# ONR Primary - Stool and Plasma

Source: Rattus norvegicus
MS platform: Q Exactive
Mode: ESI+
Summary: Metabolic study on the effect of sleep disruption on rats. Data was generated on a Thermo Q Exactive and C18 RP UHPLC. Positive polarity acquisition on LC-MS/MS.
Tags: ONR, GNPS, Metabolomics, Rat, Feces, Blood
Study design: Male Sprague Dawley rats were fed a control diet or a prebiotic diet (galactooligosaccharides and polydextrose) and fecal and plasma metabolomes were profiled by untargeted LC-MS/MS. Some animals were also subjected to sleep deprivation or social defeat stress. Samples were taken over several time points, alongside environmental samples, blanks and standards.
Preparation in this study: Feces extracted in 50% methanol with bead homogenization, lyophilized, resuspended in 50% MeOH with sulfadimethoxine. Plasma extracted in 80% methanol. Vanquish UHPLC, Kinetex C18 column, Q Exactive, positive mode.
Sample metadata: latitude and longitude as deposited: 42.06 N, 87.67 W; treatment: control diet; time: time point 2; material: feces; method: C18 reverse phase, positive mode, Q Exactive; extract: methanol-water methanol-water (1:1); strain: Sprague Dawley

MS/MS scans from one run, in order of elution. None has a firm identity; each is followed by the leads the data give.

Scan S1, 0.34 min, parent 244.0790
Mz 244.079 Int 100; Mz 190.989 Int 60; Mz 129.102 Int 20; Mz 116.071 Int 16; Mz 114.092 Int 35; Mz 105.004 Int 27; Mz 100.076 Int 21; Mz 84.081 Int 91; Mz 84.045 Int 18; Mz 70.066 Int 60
C8H15NNaO6+; most likely C8H15NO6 as [M+Na]+. No structure assigned. (p = 0.89).
Peak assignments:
70.066 = C4H8N+
84.045 = C4H6NO+
84.081 = C5H10N+
100.076 = C5H10NO+
114.092 = C6H12NO+
116.071 = C5H10NO2+
244.079 = precursor
Structure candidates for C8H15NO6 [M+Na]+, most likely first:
CN(C=O)C1C(O)OC(CO)C(O)C1O: 0.21
N-acetylglucosamine, CC(=O)NC1C(O)OC(CO)C(O)C1O: 0.17
not listed: 0.62

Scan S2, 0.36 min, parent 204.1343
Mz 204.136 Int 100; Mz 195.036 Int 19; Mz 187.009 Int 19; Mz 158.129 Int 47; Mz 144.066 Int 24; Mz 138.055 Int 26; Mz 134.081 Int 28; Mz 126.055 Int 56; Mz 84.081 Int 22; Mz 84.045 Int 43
C8H18N3O3+; most likely C8H17N3O3 as [M+H]+. No structure assigned. (p = 0.87).
Peak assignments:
84.045 = C4H6NO+
84.081 = C5H10N+
126.055 = C6H8NO2+ (C2H10N2O lost)
134.081 = C5H12NO3+ (C3H6N2 lost)
144.066 = C6H10NO3+ (C2H8N2 lost)
158.129 = C7H16N3O+ (CH2O2 lost)
204.136 = precursor
Structure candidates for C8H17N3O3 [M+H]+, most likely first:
CN=C(NC)NCCCC(O)C(=O)O (in silico): 0.15
not listed: 0.85

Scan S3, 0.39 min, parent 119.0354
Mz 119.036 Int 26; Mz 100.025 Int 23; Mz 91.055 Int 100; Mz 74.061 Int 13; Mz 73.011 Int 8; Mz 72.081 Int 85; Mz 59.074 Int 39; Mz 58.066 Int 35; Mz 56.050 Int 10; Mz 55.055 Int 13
The ion is C5H3N4+. This ion alone may not settle the call.

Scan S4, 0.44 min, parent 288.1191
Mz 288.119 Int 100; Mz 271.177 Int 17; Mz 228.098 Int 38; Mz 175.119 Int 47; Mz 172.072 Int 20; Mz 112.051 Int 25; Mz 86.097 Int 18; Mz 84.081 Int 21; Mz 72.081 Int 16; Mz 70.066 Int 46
Neutral losses: C2H4O2 to 228.098. Small ions: 172.072 C6H10N3O3+, 112.051 C4H6N3O+, 86.097 C5H12N+, 84.081 C5H10N+. No formula scored well. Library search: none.

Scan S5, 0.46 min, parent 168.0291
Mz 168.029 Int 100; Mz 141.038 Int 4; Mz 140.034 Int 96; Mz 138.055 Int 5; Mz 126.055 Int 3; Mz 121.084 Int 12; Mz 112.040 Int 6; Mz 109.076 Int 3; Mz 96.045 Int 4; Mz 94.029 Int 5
Tentatively 2,6-Pyridinedicarboxylic acid, O=C(O)c1cccc(C(=O)O)n1 (C7H5NO4, [M+H]+). (p = 0.50).
Peak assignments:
94.029 = C5H4NO+ (C2H2O3 lost)
96.045 = C5H6NO+ (C2O3 lost)
112.040 = C5H6NO2+ (C2O2 lost)
140.034 = C6H6NO3+ (CO lost)
168.029 = precursor
Structure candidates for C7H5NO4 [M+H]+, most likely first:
2,6-Pyridinedicarboxylic acid, O=C(O)c1cccc(C(=O)O)n1: 0.50
6-formyl-5-hydroxypyridine-2-carboxylic acid, O=Cc1nc(C(=O)O)ccc1O: 0.05
6-formyl-4-oxo-1H-pyridine-2-carboxylic acid, O=Cc1cc(=O)cc(C(=O)O)[nH]1: 0.03
not listed: 0.42

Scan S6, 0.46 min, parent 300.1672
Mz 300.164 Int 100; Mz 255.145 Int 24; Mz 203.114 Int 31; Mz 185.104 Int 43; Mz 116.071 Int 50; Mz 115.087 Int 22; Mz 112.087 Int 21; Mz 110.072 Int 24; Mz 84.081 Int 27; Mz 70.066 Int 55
Small ions: 116.071 C5H10NO2+, 115.087 C5H11N2O+, 112.087 C5H10N3+, 110.072 C5H8N3+. No formula scored well. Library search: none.

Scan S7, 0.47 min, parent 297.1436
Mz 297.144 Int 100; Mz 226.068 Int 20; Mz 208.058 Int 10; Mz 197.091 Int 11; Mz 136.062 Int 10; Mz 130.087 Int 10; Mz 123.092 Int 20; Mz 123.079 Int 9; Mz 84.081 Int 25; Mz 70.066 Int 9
C14H21N2O5+; most likely C14H20N2O5 as [M+H]+. No structure assigned. A better scan would help confirm this. (p = 0.79).
Peak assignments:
70.066 = C4H8N+
84.081 = C5H10N+
123.092 = C7H11N2+
130.087 = C6H12NO2+
297.144 = precursor
Structure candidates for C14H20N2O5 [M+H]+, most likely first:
CC(=O)NC(CCCCn1cc(O)c(=O)cc1C)C(=O)O (in silico): 0.07
CC(=O)NC(CCCCn1ccc(=O)c(O)c1C)C(=O)O (in silico): 0.03
not listed: 0.90

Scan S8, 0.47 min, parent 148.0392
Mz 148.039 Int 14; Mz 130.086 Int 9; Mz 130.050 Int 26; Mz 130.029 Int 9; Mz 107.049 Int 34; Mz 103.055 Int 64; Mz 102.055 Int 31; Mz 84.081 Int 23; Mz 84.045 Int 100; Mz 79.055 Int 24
The ion is C8H6NO2+. A better scan would help confirm this. Much of the strong signal is not assigned to this ion.

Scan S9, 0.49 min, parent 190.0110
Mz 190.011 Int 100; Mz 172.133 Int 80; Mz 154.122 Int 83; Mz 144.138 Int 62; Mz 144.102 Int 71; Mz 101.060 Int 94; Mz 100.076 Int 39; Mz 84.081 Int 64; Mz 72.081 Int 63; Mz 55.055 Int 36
The ion is C7H5NNaO4+. This ion alone may not settle the call. Much of the strong signal is not assigned to this ion.

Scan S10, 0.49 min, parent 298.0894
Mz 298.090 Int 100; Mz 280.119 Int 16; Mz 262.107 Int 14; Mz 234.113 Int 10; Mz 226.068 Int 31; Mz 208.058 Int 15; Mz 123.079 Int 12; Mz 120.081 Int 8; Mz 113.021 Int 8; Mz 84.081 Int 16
Ion formula probably C11H17NNaO7+. (p = 0.53).
Peak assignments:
84.081 = C5H10N+
113.021 = C3H6NaO3+
120.081 = C8H10N+
123.079 = C6H12NaO+
208.058 = C8H11NNaO4+ (C3H6O3 lost)
226.068 = C8H13NNaO5+ (C3H4O2 lost)
298.090 = precursor
Structure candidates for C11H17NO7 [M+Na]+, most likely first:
CC(O)=NC1C2OCC(O2)C(O)C1OC(C)C(=O)O: 0.20
not listed: 0.80

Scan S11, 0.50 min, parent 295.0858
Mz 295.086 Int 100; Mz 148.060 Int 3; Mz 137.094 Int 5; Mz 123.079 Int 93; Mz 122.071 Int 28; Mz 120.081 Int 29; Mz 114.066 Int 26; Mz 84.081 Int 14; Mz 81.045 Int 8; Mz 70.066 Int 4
C12H15N4O3S+; most likely C12H14N4O3S as [M+H]+. No structure assigned. (p = 0.71).
Peak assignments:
70.066 = C4H8N+
81.045 = C4H5N2+
84.081 = C5H10N+
114.066 = C4H8N3O+
120.081 = C8H10N+
122.071 = C6H8N3+
123.079 = C6H9N3+•
295.086 = precursor
Structure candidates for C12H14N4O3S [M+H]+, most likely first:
Cc1ncc(Cn2c(C)c(CC(=O)O)sc2=O)c(N)n1 (in silico): 0.13
not listed: 0.87

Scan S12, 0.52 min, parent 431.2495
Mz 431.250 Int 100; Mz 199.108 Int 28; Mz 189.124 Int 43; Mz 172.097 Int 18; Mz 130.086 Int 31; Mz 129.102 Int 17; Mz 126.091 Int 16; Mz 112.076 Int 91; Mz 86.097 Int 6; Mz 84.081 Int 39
Ion formula probably C19H35N4O7+. The call may need more than this one scan. (p = 0.60).
Peak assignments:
84.081 = C5H10N+
86.097 = C5H12N+
112.076 = C6H10NO+
126.091 = C7H12NO+
129.102 = C6H13N2O+
130.086 = C6H12NO2+
172.097 = C8H14NO3+
189.124 = C8H17N2O3+
199.108 = C9H15N2O3+
431.250 = precursor

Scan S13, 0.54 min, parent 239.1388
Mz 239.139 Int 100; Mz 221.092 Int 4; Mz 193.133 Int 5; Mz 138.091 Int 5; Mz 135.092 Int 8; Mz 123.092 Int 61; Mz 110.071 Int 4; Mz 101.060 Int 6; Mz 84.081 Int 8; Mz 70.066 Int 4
Ion formula probably C12H19N2O3+. (p = 0.70).
Peak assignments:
70.066 = C4H8N+
84.081 = C5H10N+
101.060 = C5H9O2+
123.092 = C7H11N2+
135.092 = C8H11N2+
138.091 = C8H12NO+
193.133 = C11H17N2O+ (CH2O2 lost)
239.139 = precursor

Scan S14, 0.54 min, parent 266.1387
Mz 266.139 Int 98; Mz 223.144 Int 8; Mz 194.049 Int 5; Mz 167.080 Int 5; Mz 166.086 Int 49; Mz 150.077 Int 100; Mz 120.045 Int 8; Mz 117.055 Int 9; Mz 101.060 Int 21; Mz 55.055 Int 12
The ion is C14H20NO4+.

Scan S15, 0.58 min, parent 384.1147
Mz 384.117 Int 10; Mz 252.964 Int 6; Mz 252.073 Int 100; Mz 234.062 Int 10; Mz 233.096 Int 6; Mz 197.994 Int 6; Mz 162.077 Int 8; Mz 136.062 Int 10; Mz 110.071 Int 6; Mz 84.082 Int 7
[M+H]+ of C14H17N5O8, probably S-N6-succinyladenosine, O=C(O)CC(Nc1ncnc2c1ncn2C1OC(CO)C(O)C1O)C(=O)O. (p = 0.90).
Peak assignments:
84.082 = C5H10N+
110.071 = C5H8N3+
136.062 = C5H6N5+ protonated adenine
252.073 = C9H10N5O4+ (*n1cnc2c(NC(CC(=O)O)C(=O)O)ncnc21)
384.117 = precursor
Structure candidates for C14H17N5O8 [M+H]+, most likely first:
S-N6-succinyladenosine, O=C(O)CC(Nc1ncnc2c1ncn2C1OC(CO)C(O)C1O)C(=O)O: 0.90
not listed: 0.10

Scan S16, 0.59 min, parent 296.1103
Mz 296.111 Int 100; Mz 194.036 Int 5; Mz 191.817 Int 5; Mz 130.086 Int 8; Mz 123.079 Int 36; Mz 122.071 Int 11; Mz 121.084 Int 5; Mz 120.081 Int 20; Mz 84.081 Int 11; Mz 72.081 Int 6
The ion is C12H19NNaO6+. This ion alone may not settle the call.

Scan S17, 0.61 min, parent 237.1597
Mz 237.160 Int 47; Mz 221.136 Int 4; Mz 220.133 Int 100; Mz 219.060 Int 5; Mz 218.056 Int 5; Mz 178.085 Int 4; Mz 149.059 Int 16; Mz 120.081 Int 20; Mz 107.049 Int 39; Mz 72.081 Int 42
Tentatively N-(4-aminobutyl)-3-(4-hydroxyphenyl)propanimidic acid, NCCCCNC(=O)CCc1ccc(O)cc1 (C13H20N2O2, [M+H]+). (p = 0.63).
Peak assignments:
72.081 = C4H10N+
107.049 = C7H7O+
120.081 = C8H10N+
149.059 = C9H9O2+ (C4H12N2 lost)
220.133 = C13H18NO2+ (NH3 lost)
237.160 = precursor
Structure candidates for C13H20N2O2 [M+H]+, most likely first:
N-(4-aminobutyl)-3-(4-hydroxyphenyl)propanimidic acid, NCCCCNC(=O)CCc1ccc(O)cc1: 0.63
N-(4-aminobutyl)-3-(2-hydroxyphenyl)propanamide, NCCCCNC(=O)CCc1ccccc1O: 0.03
not listed: 0.34

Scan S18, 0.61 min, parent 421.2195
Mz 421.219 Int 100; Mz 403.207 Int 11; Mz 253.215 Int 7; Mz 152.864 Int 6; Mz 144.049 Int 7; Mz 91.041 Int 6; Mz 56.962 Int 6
Ion formula probably C21H34NaO7+. A better scan would help confirm this.

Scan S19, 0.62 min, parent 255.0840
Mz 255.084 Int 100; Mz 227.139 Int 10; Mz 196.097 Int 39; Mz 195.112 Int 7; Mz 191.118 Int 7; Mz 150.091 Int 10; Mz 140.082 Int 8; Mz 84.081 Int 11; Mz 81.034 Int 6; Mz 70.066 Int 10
Small ions: 150.091 C9H12NO+, 140.082 C6H10N3O+, 84.081 C5H10N+. No formula scored well. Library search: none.

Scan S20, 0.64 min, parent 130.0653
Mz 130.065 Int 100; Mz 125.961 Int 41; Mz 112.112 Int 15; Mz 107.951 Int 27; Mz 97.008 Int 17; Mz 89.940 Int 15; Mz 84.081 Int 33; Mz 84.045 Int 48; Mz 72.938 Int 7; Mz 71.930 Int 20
The ion is C9H8N+. Possibly formed in the source. Much of the strong signal is not assigned to this ion.

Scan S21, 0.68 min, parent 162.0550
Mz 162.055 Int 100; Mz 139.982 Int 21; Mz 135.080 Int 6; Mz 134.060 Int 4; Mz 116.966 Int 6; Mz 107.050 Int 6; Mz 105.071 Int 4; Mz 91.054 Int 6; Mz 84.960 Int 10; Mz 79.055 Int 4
Ion formula probably C9H8NO2+. A better scan would help confirm this.

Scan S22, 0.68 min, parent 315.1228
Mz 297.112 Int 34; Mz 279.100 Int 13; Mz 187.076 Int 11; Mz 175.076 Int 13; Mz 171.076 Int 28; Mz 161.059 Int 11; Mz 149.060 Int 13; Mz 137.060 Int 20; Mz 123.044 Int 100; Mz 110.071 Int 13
Ion formula probably C18H19O5+. (p = 0.84).
Peak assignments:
123.044 = C7H7O2+
137.060 = C8H9O2+
149.060 = C9H9O2+
161.059 = C10H9O2+
175.076 = C11H11O2+
187.076 = C12H11O2+
297.112 = C18H17O4+ (H2O lost)

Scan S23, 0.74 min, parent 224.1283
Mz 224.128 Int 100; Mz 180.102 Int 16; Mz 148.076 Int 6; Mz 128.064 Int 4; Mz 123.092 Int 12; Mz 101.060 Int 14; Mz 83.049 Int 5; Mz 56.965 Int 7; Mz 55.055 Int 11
Ion formula probably C12H18NO3+. A better scan would help confirm this. (p = 0.87).
Peak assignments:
55.055 = C4H7+
83.049 = C5H7O+
101.060 = C5H9O2+
148.076 = C9H10NO+ (C3H8O2 lost)
180.102 = C10H14NO2+ (C2H4O lost)
224.128 = precursor

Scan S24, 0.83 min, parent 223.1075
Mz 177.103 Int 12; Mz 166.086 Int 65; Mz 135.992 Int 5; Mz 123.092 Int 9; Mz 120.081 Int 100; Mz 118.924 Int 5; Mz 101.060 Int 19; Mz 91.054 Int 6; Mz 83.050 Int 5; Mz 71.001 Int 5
Likely Glycyl-phenylalanine, NCC(=O)NC(Cc1ccccc1)C(=O)O or a close isomer (C11H14N2O3, [M+H]+). (p = 0.89).
Peak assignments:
83.050 = C5H7O+
91.054 = C7H7+
101.060 = C5H9O2+
120.081 = C8H10N+
123.092 = C7H11N2+
166.086 = C9H12NO2+ (C2H3NO lost)
177.103 = C10H13N2O+ (CH2O2 lost)
Structure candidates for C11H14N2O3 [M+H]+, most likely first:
Glycyl-phenylalanine, NCC(=O)NC(Cc1ccccc1)C(=O)O: 0.89
not listed: 0.11

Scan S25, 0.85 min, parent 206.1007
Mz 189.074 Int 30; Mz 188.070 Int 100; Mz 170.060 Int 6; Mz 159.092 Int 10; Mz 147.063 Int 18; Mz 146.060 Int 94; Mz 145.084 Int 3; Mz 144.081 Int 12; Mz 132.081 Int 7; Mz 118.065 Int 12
[M+H]+ of C11H12N2O2, probably Tryptophan, NC(Cc1c[nH]c2ccccc12)C(=O)O. The selected precursor is its M+1 isotope peak. (p = 0.79)

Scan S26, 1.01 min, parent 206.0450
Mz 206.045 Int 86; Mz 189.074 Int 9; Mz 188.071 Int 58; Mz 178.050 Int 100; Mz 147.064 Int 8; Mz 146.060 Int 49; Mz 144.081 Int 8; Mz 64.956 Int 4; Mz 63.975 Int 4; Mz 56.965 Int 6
[M+H]+ of C10H7NO4, probably xanthurenic acid, O=C(O)c1cc(O)c2cccc(O)c2n1. Class: Quinolines and derivatives. (p = 0.74).
Peak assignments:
178.050 = C9H8NO3+ (CO lost)
206.045 = precursor
Structure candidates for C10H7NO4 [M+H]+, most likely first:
xanthurenic acid, O=C(O)c1cc(O)c2cccc(O)c2n1: 0.74
not listed: 0.26

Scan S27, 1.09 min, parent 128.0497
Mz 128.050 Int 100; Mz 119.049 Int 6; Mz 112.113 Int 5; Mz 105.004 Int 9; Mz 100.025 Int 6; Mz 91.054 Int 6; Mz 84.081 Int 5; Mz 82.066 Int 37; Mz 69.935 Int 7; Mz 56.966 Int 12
Ion formula probably C9H6N+. This ion alone may not settle the call.

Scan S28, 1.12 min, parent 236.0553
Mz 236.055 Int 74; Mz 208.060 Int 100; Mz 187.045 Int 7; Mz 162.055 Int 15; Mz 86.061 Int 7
C11H10NO5+; most likely C11H9NO5 as [M+H]+. No structure assigned. (p = 0.73).
Peak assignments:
162.055 = C9H8NO2+ (C2H2O3 lost)
208.060 = C10H10NO4+ (CO lost)
236.055 = precursor
Structure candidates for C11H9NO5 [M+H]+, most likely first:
O=C(O)c1cc(=O)c2c(CO)ccc(O)c2[nH]1: 0.24
O=C1CCn2c1cc1c(c2=O)COC(=O)C1O: 0.04
2-(4-methyl-3-oxo-1,4-benzoxazin-6-yl)-2-oxoacetic acid, CN1C(=O)COc2ccc(C(=O)C(=O)O)cc21: 0.03
not listed: 0.69

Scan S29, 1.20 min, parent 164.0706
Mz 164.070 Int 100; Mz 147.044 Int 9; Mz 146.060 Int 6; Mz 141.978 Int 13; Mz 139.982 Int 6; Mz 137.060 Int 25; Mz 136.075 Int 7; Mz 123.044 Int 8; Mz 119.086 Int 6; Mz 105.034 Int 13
The ion is C9H10NO2+. A better scan would help confirm this. (p = 0.90).
Peak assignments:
105.034 = C7H5O+ (C2H5NO lost)
123.044 = C7H7O2+ (C2H3N lost)
136.075 = C8H10NO+ (CO lost)
137.060 = C8H9O2+ (HCN lost)
146.060 = C9H8NO+ (H2O lost)
147.044 = C9H7O2+ (NH3 lost)
164.070 = precursor

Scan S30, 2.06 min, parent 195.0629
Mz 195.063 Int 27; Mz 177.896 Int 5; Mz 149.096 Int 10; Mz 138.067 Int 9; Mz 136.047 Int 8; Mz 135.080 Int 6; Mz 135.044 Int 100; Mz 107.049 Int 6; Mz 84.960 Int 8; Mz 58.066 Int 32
Ion formula probably C8H12NaO4+. This ion alone may not settle the call. (p = 0.79).
Peak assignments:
107.049 = C7H7O+ (CH5NaO3 lost)
135.044 = C8H7O2+ (H5NaO2 lost)
195.063 = precursor

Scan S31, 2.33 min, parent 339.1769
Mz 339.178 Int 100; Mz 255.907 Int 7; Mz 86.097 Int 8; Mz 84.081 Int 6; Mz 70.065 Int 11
Tentatively CNC(C(=O)OCCOCn1cnc2c(=O)[nH]c(N)nc21)C(C)C (C14H22N6O4, [M+H]+). (p = 0.69).
Peak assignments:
70.065 = C4H8N+
84.081 = C5H10N+
86.097 = C5H12N+
339.178 = precursor
Structure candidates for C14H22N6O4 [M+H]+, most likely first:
CNC(C(=O)OCCOCn1cnc2c(=O)[nH]c(N)nc21)C(C)C: 0.69
not listed: 0.31

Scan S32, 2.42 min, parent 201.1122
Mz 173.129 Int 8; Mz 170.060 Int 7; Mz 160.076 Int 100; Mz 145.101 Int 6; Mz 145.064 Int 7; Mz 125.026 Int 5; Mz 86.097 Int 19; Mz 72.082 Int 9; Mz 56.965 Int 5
No formula scored well. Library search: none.

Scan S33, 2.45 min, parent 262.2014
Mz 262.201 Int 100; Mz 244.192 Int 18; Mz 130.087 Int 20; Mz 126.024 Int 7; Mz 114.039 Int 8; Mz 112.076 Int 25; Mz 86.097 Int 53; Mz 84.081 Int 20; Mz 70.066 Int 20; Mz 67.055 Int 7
Ion formula probably C13H28NO4+. (p = 0.86).
Peak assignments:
67.055 = C5H7+
70.066 = C4H8N+
84.081 = C5H10N+
86.097 = C5H12N+
112.076 = C6H10NO+
130.087 = C6H12NO2+
244.192 = C13H26NO3+ (H2O lost)
262.201 = precursor

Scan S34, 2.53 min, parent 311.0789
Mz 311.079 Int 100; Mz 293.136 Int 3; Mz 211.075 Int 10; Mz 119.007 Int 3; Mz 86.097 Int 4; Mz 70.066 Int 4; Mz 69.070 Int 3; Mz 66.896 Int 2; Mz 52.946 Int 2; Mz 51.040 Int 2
Ion formula probably C15H16KN2O3+. This ion alone may not settle the call. (p = 0.58).
Peak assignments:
69.070 = C5H9+
70.066 = C4H8N+
86.097 = C5H12N+
211.075 = C14H11O2+
311.079 = precursor
